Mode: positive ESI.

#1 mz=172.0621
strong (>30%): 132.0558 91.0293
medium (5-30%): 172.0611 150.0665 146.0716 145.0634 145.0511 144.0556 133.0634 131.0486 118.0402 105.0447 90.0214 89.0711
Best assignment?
Losses from the precursor: HCN to 145.0511. Candidate ion formulas, none certain: C8H6N5+ (60% of fragment height). The first would be C8H5N5 as [M+H]+. If C8H6N5+: fragments: 145.0511 C7H5N4+, 132.0558 C7H6N3+, 118.0402 C6H4N3+, 105.0447 C6H5N2+, 91.0293 C5H3N2+. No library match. Retention time: 696 s.

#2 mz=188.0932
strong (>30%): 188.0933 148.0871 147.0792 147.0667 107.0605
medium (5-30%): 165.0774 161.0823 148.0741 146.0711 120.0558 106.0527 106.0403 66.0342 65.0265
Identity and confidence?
Ion formula probably C9H10N5+. Estimated probability 0.63. Retention time: 811 s.
Peak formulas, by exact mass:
  65.0265 C4H3N+•
  66.0342 C4H4N+
  106.0403 C5H4N3+ (loss of C4H6N2)
  106.0527 C6H6N2+•
  107.0605 C6H7N2+ (loss of C3H3N3)
  120.0558 C6H6N3+ (loss of C3H4N2)
  146.0711 C8H8N3+ (loss of CH2N2)
  147.0667 C7H7N4+ (loss of C2H3N)
  147.0792 C8H9N3+•
  148.0741 C7H8N4+•
  148.0871 C8H10N3+ (loss of CN2)
  161.0823 C8H9N4+ (loss of HCN)
  188.0933 precursor

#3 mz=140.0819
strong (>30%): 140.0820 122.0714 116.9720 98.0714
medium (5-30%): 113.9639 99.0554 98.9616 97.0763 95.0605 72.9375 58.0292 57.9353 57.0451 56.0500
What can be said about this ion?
Ion C6H10N3O+, likely [M+H]+ of C6H9N3O; structure open. Estimated probability 0.84. Retention time: 748 s.
Peak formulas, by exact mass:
  56.0500 C3H6N+ (loss of C3H4N2O)
  57.0451 C2H5N2+ (loss of C4H5NO)
  58.0292 C2H4NO+ (loss of C4H6N2)
  95.0605 C5H7N2+ (loss of CH3NO)
  97.0763 C5H9N2+ (loss of HNCO)
  98.0714 C4H8N3+ (loss of C2H2O)
  99.0554 C4H7N2O+ (loss of C2H3N)
  122.0714 C6H8N3+ (loss of H2O)
  140.0820 precursor

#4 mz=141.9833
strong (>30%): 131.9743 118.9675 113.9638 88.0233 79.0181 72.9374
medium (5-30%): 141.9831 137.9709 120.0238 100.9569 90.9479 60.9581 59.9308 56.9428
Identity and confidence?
Reads as inorganic or metal-containing ion. Estimated probability 0.80. Retention time: 612 s.

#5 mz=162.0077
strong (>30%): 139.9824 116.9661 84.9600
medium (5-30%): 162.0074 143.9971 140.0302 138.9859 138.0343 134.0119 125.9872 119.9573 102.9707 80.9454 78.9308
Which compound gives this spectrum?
Reads as inorganic or metal-containing ion. Estimated probability 0.80. Retention time: 399 s.

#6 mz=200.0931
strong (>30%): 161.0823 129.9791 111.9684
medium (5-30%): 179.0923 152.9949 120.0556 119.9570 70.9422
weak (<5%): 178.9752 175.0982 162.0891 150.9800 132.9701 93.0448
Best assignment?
Ion formula probably C10H10N5+. This ion alone may not settle the call. Some main peaks are unassigned, so the spectrum may be mixed. Retention time: 640 s.

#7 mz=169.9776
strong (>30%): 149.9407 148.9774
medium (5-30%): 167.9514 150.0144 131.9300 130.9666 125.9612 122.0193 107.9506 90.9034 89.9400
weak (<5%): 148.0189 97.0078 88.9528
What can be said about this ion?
Reads as inorganic or metal-containing ion. Estimated probability 0.80. Retention time: 391 s.

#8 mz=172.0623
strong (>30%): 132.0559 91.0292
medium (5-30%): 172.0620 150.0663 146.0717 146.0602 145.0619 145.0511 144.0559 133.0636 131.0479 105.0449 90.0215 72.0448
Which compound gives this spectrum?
Losses from the precursor: HCN to 145.0511. Candidate ion formulas, none certain: C8H6N5+ (65% of fragment height). The first would be C8H5N5 as [M+H]+. If C8H6N5+: main product ions: 145.0511 C7H5N4+, 132.0559 C7H6N3+, 105.0449 C6H5N2+, 91.0292 C5H3N2+. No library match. Retention time: 728 s.

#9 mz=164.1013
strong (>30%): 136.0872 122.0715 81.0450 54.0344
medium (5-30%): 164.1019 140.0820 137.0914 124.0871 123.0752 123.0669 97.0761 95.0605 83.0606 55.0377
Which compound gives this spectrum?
Ion C8H11N4+, likely [M+H]+ of C8H10N4; structure open. The selected precursor is its M+1 isotope peak. Estimated probability 0.80. Retention time: 814 s.

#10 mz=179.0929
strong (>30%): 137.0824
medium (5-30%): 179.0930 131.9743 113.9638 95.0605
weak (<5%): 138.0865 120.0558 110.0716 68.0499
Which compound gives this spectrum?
Ion C8H11N4O+, likely [M+H]+ of C8H10N4O; structure open. Estimated probability 0.90. Retention time: 727 s.
Peak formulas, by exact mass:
  68.0499 C4H6N+
  95.0605 C5H7N2+ (loss of C3H4N2O)
  110.0716 C5H8N3+ (loss of C3H3NO)
  137.0824 C6H9N4+ (loss of C2H2O)
  179.0930 precursor

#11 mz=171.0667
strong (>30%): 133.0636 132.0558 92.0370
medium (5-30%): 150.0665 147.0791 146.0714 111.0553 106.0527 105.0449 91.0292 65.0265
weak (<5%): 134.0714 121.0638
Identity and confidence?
Ion formula probably C9H7N4+. This ion alone may not settle the call. Estimated probability 0.88. Retention time: 793 s.
Peak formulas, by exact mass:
  91.0292 C5H3N2+ (loss of C4H4N2)
  92.0370 C5H4N2+•
  105.0449 C6H5N2+ (loss of C3H2N2)
  132.0558 C7H6N3+ (loss of C2HN)

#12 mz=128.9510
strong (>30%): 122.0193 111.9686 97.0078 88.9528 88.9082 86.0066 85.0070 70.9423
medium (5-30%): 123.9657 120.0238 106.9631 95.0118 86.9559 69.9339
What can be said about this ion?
Reads as inorganic or metal-containing ion. Estimated probability 0.80. Retention time: 389 s.

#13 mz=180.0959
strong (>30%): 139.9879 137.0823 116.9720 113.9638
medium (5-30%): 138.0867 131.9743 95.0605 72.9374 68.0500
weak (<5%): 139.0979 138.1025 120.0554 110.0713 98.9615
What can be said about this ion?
No confident formula. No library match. Retention time: 666 s.

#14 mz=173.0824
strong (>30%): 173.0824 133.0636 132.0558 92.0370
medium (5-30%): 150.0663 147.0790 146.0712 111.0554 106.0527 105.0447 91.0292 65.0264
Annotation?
Ion formula probably C9H9N4+. The call may need more than this one scan. Estimated probability 0.84. Retention time: 757 s.
Peak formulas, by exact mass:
  91.0292 C5H3N2+ (loss of C4H6N2)
  92.0370 C5H4N2+•
  105.0447 C6H5N2+ (loss of C3H4N2)
  106.0527 C6H6N2+•
  132.0558 C7H6N3+ (loss of C2H3N)
  133.0636 C7H7N3+•
  146.0712 C8H8N3+ (loss of HCN)
  147.0790 C8H9N3+•
  173.0824 precursor

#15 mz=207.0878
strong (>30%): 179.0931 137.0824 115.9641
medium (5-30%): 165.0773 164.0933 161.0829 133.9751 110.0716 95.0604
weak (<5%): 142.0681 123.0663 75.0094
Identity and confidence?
Ion formula C9H11N4O2+; adduct and structure open. This scan alone may not settle the call. Estimated probability 0.97. Retention time: 814 s.
Peak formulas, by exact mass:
  95.0604 C5H7N2+
  110.0716 C5H8N3+ (loss of C4H3NO2)
  137.0824 C6H9N4+ (loss of C3H2O2)
  161.0829 C8H9N4+ (loss of CH2O2)
  165.0773 C7H9N4O+ (loss of C2H2O)
  179.0931 C8H11N4O+ (loss of CO)

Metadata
Mass spectrometer: Q Exactive
Run type: blank
Title: Cheese culture extracts 20190516
